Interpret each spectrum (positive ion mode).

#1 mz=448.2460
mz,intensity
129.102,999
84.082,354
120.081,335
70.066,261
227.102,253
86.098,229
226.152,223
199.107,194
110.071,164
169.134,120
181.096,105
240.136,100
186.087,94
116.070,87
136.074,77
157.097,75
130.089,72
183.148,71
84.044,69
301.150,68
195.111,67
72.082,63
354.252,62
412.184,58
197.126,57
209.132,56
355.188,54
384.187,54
Low-mass fragments fit 120.081 C8H10N+, 116.070 C5H10NO2+, 86.098 C5H12N+, 84.082 C5H10N+, 84.044 C4H6NO+, 72.082 C4H10N+, 70.066 C4H8N+. Commonly read as 120.081 (phenylalanine immonium), 86.098 (leucine or isoleucine immonium), 84.082 (lysine or pipecolate immonium), though other structures fit. Retention 211 s.

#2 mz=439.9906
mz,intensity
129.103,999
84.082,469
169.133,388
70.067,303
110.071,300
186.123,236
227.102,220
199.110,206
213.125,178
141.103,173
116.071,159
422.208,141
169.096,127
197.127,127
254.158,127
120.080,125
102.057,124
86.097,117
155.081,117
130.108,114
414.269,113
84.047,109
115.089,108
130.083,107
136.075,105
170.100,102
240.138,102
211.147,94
Low-mass fragments fit 141.103 C7H13N2O+, 116.071 C5H10NO2+, 86.097 C5H12N+, 84.082 C5H10N+. Commonly read as 84.082 (lysine or pipecolate immonium), though other structures fit. Retention 202 s.

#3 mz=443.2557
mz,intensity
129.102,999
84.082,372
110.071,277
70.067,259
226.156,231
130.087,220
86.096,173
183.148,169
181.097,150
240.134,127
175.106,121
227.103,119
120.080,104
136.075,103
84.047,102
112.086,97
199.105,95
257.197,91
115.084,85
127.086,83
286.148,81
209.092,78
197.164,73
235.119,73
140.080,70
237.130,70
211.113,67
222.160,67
Low-mass fragments fit 86.096 C5H12N+. Commonly read as 86.096 (leucine or isoleucine immonium), though other structures fit. Retention 210 s.

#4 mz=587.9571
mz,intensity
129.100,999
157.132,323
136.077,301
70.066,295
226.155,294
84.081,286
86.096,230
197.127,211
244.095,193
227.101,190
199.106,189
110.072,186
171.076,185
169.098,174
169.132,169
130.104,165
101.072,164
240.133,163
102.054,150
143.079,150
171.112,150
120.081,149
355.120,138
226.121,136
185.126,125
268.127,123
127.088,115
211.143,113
Low-mass fragments fit 127.088 C6H11N2O+, 120.081 C8H10N+, 102.054 C4H8NO2+, 101.072 C4H9N2O+, 86.096 C5H12N+, 84.081 C5H10N+, 70.066 C4H8N+. Commonly read as 86.096 (leucine or isoleucine immonium), 84.081 (lysine or pipecolate immonium), 70.066 (proline immonium), though other structures fit. Retention 217 s.

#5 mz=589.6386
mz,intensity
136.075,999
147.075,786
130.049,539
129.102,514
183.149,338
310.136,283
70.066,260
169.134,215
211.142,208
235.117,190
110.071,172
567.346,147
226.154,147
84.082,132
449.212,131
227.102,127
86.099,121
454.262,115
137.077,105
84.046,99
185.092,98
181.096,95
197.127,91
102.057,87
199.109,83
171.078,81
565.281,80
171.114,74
Low-mass fragments fit 147.075 C5H11N2O3+. Retention 214 s.

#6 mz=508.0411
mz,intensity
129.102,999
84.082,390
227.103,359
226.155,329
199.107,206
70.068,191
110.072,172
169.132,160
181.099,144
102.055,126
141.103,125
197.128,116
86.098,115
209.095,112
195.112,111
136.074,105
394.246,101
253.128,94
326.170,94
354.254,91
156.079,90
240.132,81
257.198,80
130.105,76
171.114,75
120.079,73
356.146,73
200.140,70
Low-mass fragments fit 141.103 C7H13N2O+, 102.055 C4H8NO2+. Retention 207 s.

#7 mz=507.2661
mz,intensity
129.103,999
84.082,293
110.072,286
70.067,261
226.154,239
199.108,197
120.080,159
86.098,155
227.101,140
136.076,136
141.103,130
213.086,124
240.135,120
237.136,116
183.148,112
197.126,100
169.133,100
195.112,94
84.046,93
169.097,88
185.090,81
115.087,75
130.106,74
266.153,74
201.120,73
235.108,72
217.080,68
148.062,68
Low-mass fragments fit 136.076 C8H10NO+, 120.080 C8H10N+, 115.087 C5H11N2O+, 84.082 C5H10N+. Commonly read as 120.080 (phenylalanine immonium), 84.082 (lysine or pipecolate immonium), though other structures fit. Retention 212 s.

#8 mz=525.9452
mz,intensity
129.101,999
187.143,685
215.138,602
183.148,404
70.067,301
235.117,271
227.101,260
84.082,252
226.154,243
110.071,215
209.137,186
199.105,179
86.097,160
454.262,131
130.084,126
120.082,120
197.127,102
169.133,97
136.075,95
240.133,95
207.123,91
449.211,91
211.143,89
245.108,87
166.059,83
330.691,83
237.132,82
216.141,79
Low-mass fragments fit 120.082 C8H10N+, 86.097 C5H12N+, 84.082 C5H10N+. Commonly read as 86.097 (leucine or isoleucine immonium), 84.082 (lysine or pipecolate immonium), though other structures fit. Retention 216 s.

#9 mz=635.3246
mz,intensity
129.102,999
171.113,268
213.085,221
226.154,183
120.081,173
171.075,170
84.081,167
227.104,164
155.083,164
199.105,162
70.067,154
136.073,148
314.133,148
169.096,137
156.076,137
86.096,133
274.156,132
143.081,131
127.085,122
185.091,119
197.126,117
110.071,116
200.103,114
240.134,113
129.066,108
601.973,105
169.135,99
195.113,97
Low-mass fragments fit 169.135 C9H17N2O+, 120.081 C8H10N+, 86.096 C5H12N+, 84.081 C5H10N+. Commonly read as 120.081 (phenylalanine immonium), 84.081 (lysine or pipecolate immonium), though other structures fit. Retention 213 s.

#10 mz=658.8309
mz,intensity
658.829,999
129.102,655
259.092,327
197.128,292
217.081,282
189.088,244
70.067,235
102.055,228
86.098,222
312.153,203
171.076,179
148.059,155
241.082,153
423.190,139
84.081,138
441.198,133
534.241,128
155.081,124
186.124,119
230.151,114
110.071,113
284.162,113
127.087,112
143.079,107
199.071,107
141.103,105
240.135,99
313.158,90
Low-mass fragments fit 141.103 C7H13N2O+, 102.055 C4H8NO2+, 84.081 C5H10N+. Commonly read as 84.081 (lysine or pipecolate immonium), though other structures fit. Retention 206 s.

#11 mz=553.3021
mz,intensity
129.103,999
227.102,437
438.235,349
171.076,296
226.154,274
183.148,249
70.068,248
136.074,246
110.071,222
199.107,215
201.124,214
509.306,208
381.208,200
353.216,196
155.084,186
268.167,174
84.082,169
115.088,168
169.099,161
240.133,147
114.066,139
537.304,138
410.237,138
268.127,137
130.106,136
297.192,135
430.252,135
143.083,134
Low-mass fragments fit 115.088 C5H11N2O+, 84.082 C5H10N+. Commonly read as 84.082 (lysine or pipecolate immonium), though other structures fit. Retention 207 s.

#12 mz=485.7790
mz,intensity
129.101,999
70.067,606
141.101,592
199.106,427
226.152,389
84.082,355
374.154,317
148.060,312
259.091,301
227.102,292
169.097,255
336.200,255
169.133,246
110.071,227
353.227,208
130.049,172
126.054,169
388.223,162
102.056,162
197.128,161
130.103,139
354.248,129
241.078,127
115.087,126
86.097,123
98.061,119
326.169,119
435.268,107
Low-mass fragments fit 115.087 C5H11N2O+, 102.056 C4H8NO2+, 98.061 C5H8NO+, 86.097 C5H12N+, 84.082 C5H10N+. Commonly read as 84.082 (lysine or pipecolate immonium), though other structures fit. Retention 213 s.

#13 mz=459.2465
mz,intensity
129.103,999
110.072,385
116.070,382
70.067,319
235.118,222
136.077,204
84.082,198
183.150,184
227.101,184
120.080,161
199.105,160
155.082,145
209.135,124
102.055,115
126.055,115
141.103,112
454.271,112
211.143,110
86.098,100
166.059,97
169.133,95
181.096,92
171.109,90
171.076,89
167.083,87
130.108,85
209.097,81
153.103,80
Low-mass fragments fit 153.103 C8H13N2O+, 141.103 C7H13N2O+, 136.077 C8H10NO+, 129.103 C6H13N2O+, 116.070 C5H10NO2+, 102.055 C4H8NO2+. Commonly read as 136.077 (tyrosine immonium), though other structures fit. Retention 202 s.

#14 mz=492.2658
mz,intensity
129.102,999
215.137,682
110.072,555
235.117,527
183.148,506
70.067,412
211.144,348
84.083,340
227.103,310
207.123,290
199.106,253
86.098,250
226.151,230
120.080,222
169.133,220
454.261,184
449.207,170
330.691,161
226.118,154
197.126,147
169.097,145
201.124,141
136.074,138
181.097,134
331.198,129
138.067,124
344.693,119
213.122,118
Low-mass fragments fit 86.098 C5H12N+. Commonly read as 86.098 (leucine or isoleucine immonium), though other structures fit. Retention 213 s.

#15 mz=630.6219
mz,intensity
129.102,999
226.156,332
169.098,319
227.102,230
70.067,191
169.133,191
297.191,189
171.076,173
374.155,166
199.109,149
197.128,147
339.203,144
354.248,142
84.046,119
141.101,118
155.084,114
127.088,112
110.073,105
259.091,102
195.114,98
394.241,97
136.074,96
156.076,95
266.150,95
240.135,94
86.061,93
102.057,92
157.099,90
Low-mass fragments fit 127.088 C6H11N2O+, 86.061 C4H8NO+. Retention 207 s.

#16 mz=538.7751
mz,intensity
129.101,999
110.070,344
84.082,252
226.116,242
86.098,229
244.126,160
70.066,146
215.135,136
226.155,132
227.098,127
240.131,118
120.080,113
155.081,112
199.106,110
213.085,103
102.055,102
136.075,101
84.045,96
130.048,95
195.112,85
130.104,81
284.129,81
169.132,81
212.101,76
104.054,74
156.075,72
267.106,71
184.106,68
Low-mass fragments fit 102.055 C4H8NO2+, 86.098 C5H12N+, 84.082 C5H10N+, 84.045 C4H6NO+, 70.066 C4H8N+. Commonly read as 86.098 (leucine or isoleucine immonium), 84.082 (lysine or pipecolate immonium), though other structures fit. Retention 218 s.

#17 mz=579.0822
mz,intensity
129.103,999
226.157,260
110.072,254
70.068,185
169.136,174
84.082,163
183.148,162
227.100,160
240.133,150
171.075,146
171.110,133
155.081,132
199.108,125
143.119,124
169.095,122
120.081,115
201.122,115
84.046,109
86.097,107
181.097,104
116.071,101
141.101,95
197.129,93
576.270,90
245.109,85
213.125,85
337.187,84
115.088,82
Low-mass fragments fit 143.119 C7H15N2O+, 120.081 C8H10N+, 116.071 C5H10NO2+, 86.097 C5H12N+. Retention 210 s.

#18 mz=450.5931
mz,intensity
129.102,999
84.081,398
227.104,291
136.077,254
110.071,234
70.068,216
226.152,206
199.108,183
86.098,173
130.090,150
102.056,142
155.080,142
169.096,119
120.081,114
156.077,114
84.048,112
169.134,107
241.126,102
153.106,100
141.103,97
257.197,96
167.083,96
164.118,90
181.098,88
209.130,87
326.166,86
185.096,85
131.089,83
Low-mass fragments fit 136.077 C8H10NO+, 120.081 C8H10N+, 86.098 C5H12N+, 84.081 C5H10N+. Commonly read as 136.077 (tyrosine immonium), 86.098 (leucine or isoleucine immonium), 84.081 (lysine or pipecolate immonium), though other structures fit. Retention 206 s.

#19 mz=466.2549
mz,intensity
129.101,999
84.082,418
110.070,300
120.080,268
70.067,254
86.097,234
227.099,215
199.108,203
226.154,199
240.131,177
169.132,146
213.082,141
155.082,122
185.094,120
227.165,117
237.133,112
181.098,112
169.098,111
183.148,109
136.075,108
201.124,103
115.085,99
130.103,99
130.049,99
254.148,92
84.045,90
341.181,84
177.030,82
Low-mass fragments fit 130.049 C5H8NO3+, 86.097 C5H12N+, 84.082 C5H10N+, 84.045 C4H6NO+. Commonly read as 86.097 (leucine or isoleucine immonium), 84.082 (lysine or pipecolate immonium), though other structures fit. Retention 217 s.

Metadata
Source given for the study: food metagenome
Acquired on: maXis
Material: broiler chicken
Extract: ethanol
Food type: Chicken_NS_as_to_part_roasted_broiled_or_baked_NS_as_to_skin_eaten
Setting: food
Method: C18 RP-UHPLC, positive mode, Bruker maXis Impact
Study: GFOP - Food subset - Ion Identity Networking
